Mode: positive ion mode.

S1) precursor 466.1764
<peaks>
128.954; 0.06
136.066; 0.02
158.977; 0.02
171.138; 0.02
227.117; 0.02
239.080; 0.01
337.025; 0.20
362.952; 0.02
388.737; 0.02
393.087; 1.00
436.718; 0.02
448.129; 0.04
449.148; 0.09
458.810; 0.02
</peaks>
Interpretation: Ranked ion formulas (unconfirmed): C19H34NO8P2+ (67% of fragment height). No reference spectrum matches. tR 3.0 min.

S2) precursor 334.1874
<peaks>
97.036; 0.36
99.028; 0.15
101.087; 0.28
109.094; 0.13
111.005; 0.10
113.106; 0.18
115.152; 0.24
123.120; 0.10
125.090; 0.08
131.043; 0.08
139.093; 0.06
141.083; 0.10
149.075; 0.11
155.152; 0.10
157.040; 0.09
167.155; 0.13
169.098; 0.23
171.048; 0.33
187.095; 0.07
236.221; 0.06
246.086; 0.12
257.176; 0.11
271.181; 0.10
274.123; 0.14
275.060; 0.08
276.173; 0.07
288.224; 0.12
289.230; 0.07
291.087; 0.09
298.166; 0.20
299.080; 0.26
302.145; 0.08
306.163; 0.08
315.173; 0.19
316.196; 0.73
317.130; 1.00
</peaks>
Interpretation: Tentative composition C15H28NO7+. A better scan would help confirm this. tR 3.4 min.

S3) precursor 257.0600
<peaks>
117.070; 0.02
131.050; 0.07 C9H7O+
131.086; 0.17 C10H11+
141.070; 0.02
144.058; 0.02
159.081; 1.00 C11H11O+
169.077; 0.01
240.197; 0.01
257.058; 0.27 C11H14O5P+ (precursor)
</peaks>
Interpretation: Tentative composition C11H14O5P+. tR 3.0 min.

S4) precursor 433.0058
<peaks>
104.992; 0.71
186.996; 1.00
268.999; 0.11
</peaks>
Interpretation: Likely salt cluster ion: C10H15O10Na6+. tR 2.5 min.

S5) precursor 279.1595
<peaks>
95.086; 0.10 C7H11+
109.101; 0.16 C8H13+
121.101; 0.07 C9H13+
123.080; 0.11 C8H11O+
123.117; 0.11 C9H15+
125.096; 0.05 C8H13O+
127.112; 0.05 C8H15O+
133.101; 0.06 C10H13+
135.117; 0.09 C10H15+
137.096; 0.06 C9H13O+
137.133; 0.05 C10H17+
147.117; 0.05 C11H15+
149.024; 1.00 C8H5O3+
149.098; 0.05
149.132; 0.06 C11H17+
161.133; 0.05 C12H17+
163.149; 0.05 C12H19+
165.128; 0.05 C11H17O+
171.012; 0.06
175.152; 0.04
177.128; 0.05 C12H17O+
179.145; 0.05
191.106; 0.06
191.145; 0.04
219.138; 0.07 C14H19O2+
220.971; 0.07
221.117; 0.04 C13H17O3+
233.118; 0.05 C14H17O3+
233.155; 0.08
243.138; 0.06 C16H19O2+
243.212; 0.05
261.110; 0.06
261.148; 0.09 C16H21O3+
261.184; 0.10
261.221; 0.19
262.225; 0.12
</peaks>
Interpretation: Ion C16H23O4+, likely [M+H]+ of C16H22O4; structure open. Class: Benzene and substituted derivatives. A better scan would help confirm this. tR 3.3 min.

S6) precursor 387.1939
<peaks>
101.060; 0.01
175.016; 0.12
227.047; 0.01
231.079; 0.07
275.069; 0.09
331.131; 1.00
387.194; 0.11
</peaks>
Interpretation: Neutral losses: C4H8 to 331.131. Ranked ion formulas (unconfirmed): C19H32O6P+ (100% of fragment height); C24H28NaO3+ (100% of fragment height). Top candidate: [M+H]+ of C19H31O6P. Assuming C19H32O6P+: fragment formulas: 331.131 C15H24O6P+, 275.069 C11H16O6P+, 231.079 C10H16O4P+, 175.016 C6H8O4P+. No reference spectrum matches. tR 3.8 min.

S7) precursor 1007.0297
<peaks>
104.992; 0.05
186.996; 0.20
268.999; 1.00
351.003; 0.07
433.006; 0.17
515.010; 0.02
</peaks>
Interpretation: Likely salt cluster ion: C24H36O24Na13+. tR 2.7 min.

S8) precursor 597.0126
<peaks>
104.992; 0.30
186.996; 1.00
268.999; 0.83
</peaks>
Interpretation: Likely salt cluster ion: C14H21O14Na8+. tR 2.7 min.

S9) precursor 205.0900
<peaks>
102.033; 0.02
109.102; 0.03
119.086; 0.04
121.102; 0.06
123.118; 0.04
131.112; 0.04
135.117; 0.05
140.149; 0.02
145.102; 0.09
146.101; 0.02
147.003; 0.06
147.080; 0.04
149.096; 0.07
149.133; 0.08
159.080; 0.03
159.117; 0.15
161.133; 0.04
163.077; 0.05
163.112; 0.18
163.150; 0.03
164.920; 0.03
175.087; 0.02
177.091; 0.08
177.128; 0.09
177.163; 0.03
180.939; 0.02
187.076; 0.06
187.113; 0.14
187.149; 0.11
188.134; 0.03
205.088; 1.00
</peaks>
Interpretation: By mass alone: 123.118 C9H15+, 109.102 C8H13+. No formula scored well. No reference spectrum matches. tR 3.4 min.

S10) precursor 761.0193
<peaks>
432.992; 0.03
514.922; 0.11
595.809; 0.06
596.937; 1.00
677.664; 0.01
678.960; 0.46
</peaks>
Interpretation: Likely salt cluster ion: C18H27O18Na10+. A better scan would help confirm this. tR 2.7 min.

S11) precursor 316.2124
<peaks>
102.092; 0.40 C5H12NO+
115.039; 0.02
123.117; 0.11 C9H15+
128.107; 0.02 C7H14NO+
133.050; 0.01
159.066; 0.01
176.092; 0.04 C7H14NO4+
184.170; 0.02 C11H22NO+
216.124; 0.14 C10H18NO4+
255.160; 0.01
260.150; 0.01
316.213; 1.00 C16H30NO5+ (precursor)
</peaks>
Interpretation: [M+H]+ of C16H29NO5; best candidate, uncertain: COC(=O)CCC(=O)OCCN1C(C)(C)CC(O)CC1(C)C. Class: Fatty Acyls. tR 3.0 min.
Ranked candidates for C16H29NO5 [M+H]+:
  COC(=O)CCC(=O)OCCN1C(C)(C)CC(O)CC1(C)C: 0.61
  C=C(CC(=O)OC)OOCCN1C(C)(C)CC(O)CC1(C)C: 0.07
  COC(=O)CCC(=O)OCCN1C(C)(C)CCC(O)C1(C)C: 0.05
  other: 0.27

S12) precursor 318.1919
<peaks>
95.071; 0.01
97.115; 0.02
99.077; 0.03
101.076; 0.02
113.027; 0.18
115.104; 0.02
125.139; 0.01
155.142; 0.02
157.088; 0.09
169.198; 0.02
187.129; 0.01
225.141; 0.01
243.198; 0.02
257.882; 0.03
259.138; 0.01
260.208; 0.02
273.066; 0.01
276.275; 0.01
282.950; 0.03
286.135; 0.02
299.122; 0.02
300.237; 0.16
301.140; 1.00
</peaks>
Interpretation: Tentative composition C15H28NO6+. A better scan would help confirm this. Some main peaks are unassigned, so the spectrum may be mixed. tR 3.7 min.

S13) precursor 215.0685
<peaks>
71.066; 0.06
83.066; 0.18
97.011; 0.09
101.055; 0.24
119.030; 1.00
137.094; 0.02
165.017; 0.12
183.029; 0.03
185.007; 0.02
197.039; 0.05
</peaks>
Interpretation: Tentative composition C11H12NaO3+. A better scan would help confirm this. Some main peaks are unassigned, so the spectrum may be mixed. tR 2.3 min.

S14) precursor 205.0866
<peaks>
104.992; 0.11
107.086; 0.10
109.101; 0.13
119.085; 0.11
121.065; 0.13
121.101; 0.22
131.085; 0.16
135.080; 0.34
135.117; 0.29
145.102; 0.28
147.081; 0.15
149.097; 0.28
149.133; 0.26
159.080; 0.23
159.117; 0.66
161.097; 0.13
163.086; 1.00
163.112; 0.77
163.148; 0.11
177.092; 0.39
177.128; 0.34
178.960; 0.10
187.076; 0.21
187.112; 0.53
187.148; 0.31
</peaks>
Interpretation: Tentative composition C12H13O3+. A better scan would help confirm this. tR 3.6 min.

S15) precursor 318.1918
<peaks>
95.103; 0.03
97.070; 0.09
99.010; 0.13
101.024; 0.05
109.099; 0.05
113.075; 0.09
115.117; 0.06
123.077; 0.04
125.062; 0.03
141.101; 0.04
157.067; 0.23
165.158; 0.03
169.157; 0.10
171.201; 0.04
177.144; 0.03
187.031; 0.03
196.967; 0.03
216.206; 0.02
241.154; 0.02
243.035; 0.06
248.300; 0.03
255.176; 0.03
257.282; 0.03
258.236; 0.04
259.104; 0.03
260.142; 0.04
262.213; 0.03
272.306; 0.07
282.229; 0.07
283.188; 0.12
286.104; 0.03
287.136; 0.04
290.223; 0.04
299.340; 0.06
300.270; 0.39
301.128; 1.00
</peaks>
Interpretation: Ion formula C15H28NO6+; adduct and structure open. A better scan would help confirm this. Some main peaks are unassigned, so the spectrum may be mixed. tR 3.4 min.

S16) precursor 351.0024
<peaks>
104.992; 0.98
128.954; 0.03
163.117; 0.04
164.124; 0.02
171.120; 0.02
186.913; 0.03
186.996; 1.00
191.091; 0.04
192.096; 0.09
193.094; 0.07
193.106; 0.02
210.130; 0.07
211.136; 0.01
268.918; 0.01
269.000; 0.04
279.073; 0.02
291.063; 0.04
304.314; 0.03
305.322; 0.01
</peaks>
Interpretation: Likely salt cluster ion: C8H12O8Na5+. tR 2.8 min.

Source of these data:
MS platform: LTQ Velos ETD
Run type: pooled QC
Method: LC-MS/MS lipidomics, positive mode
Dataset: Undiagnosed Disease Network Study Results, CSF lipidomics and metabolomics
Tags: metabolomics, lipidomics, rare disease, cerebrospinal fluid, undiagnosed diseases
